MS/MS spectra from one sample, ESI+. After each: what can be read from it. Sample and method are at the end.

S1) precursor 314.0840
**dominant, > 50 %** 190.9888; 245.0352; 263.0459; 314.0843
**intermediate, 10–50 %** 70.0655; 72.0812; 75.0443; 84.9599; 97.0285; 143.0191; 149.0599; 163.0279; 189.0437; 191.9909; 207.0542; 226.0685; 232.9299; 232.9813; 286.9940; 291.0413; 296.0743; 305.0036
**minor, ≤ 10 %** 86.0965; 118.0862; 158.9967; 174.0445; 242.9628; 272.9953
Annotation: Neutral losses: H2O to 296.0743. Low-mass fragments fit 118.0862 C5H12NO2+, 86.0965 C5H12N+, 75.0443 C3H7O2+, 72.0812 C4H10N+, 70.0655 C4H8N+. No confident formula. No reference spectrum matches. RT = 0.3 min

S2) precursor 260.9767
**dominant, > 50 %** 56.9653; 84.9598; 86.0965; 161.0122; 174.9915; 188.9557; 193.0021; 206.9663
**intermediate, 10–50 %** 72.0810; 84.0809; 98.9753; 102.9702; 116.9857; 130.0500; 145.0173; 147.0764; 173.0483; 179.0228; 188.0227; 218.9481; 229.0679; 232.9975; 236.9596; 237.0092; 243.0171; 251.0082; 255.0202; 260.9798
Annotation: No confident formula. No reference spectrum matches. RT = 0.4 min

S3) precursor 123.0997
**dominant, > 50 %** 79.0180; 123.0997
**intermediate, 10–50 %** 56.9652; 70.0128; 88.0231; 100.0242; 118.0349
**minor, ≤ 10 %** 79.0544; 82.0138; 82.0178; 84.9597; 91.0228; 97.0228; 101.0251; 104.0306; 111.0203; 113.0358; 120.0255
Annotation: Tentative composition C8H12N+. The selected precursor is its M+1 isotope peak. RT = 0.5 min

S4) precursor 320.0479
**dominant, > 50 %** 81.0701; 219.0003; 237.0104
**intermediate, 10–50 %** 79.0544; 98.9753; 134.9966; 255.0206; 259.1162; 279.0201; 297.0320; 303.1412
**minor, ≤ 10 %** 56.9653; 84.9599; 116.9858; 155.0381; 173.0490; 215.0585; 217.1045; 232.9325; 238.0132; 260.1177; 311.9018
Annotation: Low-mass fragments fit 81.0701 C6H9+, 79.0544 C6H7+. No confident formula. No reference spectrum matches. RT = 2.0 min

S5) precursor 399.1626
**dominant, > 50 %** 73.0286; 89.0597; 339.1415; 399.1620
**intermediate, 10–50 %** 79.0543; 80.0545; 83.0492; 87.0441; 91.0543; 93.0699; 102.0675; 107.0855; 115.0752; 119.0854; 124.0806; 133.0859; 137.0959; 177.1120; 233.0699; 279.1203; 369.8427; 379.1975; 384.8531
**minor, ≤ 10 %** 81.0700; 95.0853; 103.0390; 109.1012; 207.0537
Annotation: Likely formula C17H28O9 ([M+Na]+, ion C17H28NaO9+). This scan alone may not settle the call. Estimated probability 0.73. RT = 3.7 min.
Peaks: 73.0286 = C3H5O2+ | 79.0543 = C6H7+ | 81.0700 = C6H9+ | 83.0492 = C5H7O+ | 87.0441 = C4H7O2+ | 89.0597 = C4H9O2+ | 91.0543 = C7H7+ | 93.0699 = C7H9+ | 95.0853 = C7H11+ | 103.0390 = C4H7O3+ | 107.0855 = C8H11+ | 109.1012 = C8H13+ | 115.0752 = C6H11O2+ | 119.0854 = C9H11+ | 137.0959 = C9H13O+ | 177.1120 = C8H17O4+ | 279.1203 = C13H20NaO5+ | 339.1415 = C15H24NaO7+ | 399.1620 = C17H28NaO9+ precursor

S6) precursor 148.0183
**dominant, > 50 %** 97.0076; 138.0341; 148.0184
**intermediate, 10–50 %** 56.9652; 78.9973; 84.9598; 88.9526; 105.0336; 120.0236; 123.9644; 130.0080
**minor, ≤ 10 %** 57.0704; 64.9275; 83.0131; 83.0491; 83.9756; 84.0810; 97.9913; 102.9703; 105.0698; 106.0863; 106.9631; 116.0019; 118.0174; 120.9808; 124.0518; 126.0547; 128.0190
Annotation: Neutral losses: H2O to 130.0080, CO to 120.0236. No confident formula. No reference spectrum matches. RT = 4.8 min

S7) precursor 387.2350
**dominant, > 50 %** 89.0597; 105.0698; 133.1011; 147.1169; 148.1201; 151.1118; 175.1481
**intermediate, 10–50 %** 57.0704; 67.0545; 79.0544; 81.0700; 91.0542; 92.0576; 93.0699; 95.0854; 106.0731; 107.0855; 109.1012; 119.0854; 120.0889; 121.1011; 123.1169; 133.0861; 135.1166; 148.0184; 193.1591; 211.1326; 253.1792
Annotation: Low-mass fragments fit 147.1169 C11H15+, 135.1166 C10H15+, 123.1169 C9H15+, 121.1011 C9H13+, 119.0854 C9H11+, 109.1012 C8H13+, 107.0855 C8H11+, 105.0698 C8H9+, 95.0854 C7H11+, 93.0699 C7H9+, 91.0542 C7H7+, 89.0597 C4H9O2+, 81.0700 C6H9+, 79.0544 C6H7+, 67.0545 C5H7+, 57.0704 C4H9+. No confident formula. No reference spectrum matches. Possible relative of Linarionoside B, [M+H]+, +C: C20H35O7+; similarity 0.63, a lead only. RT = 5.2 min

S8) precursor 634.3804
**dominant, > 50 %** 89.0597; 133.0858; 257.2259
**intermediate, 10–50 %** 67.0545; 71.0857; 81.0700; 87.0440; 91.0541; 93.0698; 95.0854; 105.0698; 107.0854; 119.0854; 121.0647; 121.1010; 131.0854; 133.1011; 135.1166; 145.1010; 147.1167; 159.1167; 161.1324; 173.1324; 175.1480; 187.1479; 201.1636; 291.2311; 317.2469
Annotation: Low-mass fragments fit 173.1324 C13H17+, 161.1324 C12H17+, 159.1167 C12H15+, 147.1167 C11H15+, 145.1010 C11H13+, 135.1166 C10H15+, 131.0854 C10H11+, 121.1010 C9H13+, 119.0854 C9H11+, 107.0854 C8H11+, 105.0698 C8H9+, 95.0854 C7H11+, 93.0698 C7H9+, 91.0541 C7H7+, 89.0597 C4H9O2+, 87.0440 C4H7O2+, 81.0700 C6H9+, 71.0857 C5H11+, 67.0545 C5H7+. Tentative formulas, best first: C31H56NO12+ (100% of fragment height). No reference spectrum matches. RT = 6.8 min

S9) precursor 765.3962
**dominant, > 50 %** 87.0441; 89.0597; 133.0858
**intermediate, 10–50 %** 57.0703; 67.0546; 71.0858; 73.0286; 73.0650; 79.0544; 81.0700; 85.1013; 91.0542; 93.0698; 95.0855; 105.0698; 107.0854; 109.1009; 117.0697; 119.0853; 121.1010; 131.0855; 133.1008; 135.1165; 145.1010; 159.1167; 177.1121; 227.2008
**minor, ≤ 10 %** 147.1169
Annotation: Low-mass fragments fit 159.1167 C12H15+, 147.1169 C11H15+, 145.1010 C11H13+, 135.1165 C10H15+, 131.0855 C10H11+, 121.1010 C9H13+, 119.0853 C9H11+, 117.0697 C9H9+, 109.1009 C8H13+, 107.0854 C8H11+, 105.0698 C8H9+, 95.0855 C7H11+, 93.0698 C7H9+, 91.0542 C7H7+, 89.0597 C4H9O2+, 87.0441 C4H7O2+, 85.1013 C6H13+, 81.0700 C6H9+, 79.0544 C6H7+, 73.0286 C3H5O2+, 71.0858 C5H11+, 67.0546 C5H7+, 57.0703 C4H9+. No confident formula. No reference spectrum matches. RT = 7.5 min

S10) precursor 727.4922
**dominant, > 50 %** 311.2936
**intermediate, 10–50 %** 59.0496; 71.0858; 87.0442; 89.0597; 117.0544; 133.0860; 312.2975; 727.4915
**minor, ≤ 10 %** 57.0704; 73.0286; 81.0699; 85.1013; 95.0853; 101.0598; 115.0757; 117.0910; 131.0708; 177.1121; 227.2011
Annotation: Low-mass fragments fit 117.0544 C5H9O3+, 95.0853 C7H11+, 89.0597 C4H9O2+, 87.0442 C4H7O2+, 73.0286 C3H5O2+, 71.0858 C5H11+, 59.0496 C3H7O+, 57.0704 C4H9+. No confident formula. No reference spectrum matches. RT = 8.7 min

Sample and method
Organism or sample type: Homo sapiens
Acquired on: Q Exactive
Study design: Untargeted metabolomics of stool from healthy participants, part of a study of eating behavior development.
Extract: ethanol-water (9:1)
Material: stool
Method: C18 RP-UHPLC, Q Exactive, positive mode
Clinical group: healthy
Title: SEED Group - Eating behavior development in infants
